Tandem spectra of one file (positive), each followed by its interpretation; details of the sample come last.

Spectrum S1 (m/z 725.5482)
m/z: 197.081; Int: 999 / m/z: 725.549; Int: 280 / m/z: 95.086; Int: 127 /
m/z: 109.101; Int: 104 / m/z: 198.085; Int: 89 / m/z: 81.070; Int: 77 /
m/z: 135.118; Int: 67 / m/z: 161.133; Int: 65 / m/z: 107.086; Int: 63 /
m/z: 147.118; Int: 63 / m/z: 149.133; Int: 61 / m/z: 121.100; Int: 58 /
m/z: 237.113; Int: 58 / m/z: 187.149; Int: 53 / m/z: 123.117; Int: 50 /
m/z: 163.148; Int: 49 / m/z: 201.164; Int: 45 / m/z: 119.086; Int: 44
Small ions: 149.133 C11H17+, 109.101 C8H13+, 107.086 C8H11+, 95.086 C7H11+, 81.070 C6H9+. It comes off at 1380 s.

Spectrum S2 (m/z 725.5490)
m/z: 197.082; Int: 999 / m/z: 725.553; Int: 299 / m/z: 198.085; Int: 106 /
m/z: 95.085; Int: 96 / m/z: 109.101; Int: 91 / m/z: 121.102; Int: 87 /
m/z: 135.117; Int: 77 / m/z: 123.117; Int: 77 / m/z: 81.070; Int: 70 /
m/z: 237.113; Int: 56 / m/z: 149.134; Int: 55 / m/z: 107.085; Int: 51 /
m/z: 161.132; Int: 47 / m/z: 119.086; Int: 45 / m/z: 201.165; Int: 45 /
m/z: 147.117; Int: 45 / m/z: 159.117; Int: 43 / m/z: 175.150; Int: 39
Small ions: 135.117 C10H15+, 123.117 C9H15+, 121.102 C9H13+, 109.101 C8H13+, 95.085 C7H11+, 81.070 C6H9+. It comes off at 1379 s.

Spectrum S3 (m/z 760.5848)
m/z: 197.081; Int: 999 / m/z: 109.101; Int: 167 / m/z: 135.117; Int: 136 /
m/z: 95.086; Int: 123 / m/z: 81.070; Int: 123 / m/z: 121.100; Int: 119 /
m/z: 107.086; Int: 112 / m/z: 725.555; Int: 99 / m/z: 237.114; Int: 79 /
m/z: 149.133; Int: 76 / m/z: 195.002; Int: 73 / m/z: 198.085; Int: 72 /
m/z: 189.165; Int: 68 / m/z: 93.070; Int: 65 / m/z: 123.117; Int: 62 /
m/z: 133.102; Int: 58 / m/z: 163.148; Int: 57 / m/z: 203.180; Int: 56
Small ions: 163.148 C12H19+, 135.117 C10H15+, 123.117 C9H15+, 109.101 C8H13+, 107.086 C8H11+, 95.086 C7H11+, 93.070 C7H9+, 81.070 C6H9+. It comes off at 1377 s.

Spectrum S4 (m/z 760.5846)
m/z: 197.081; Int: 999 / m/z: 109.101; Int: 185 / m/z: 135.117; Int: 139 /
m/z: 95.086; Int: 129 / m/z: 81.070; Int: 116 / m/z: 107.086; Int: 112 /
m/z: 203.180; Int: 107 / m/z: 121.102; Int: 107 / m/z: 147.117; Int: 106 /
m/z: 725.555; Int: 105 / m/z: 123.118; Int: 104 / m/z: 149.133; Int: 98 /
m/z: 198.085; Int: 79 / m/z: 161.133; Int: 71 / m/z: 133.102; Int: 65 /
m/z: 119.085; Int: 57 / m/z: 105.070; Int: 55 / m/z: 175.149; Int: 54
Small ions: 161.133 C12H17+, 147.117 C11H15+, 135.117 C10H15+, 133.102 C10H13+, 121.102 C9H13+, 119.085 C9H11+, 109.101 C8H13+, 107.086 C8H11+, 105.070 C8H9+, 95.086 C7H11+, 81.070 C6H9+. It comes off at 1379 s.

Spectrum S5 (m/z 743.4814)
m/z: 195.003; Int: 999 "C3H9NaO6P+" / m/z: 743.482; Int: 498 "precursor" / m/z: 197.080; Int: 131 "C10H13O4+" /
m/z: 196.097; Int: 87 / m/z: 95.085; Int: 52 "C7H11+" / m/z: 81.070; Int: 46 "C6H9+"
C38H73NaO10P+; most likely C38H73O10P as [M+Na]+. No structure assigned. This scan alone may not settle the call. Confidence 0.91. It comes off at 1394 s.

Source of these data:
Organism or sample type: Pseudoalteromonas
Acquired on: impact II
Preparation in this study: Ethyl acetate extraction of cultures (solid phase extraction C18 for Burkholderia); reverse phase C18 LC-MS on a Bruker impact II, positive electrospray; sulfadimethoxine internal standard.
Extract: dried (lyophilized) material
Material: bacterial culture from coral isolate
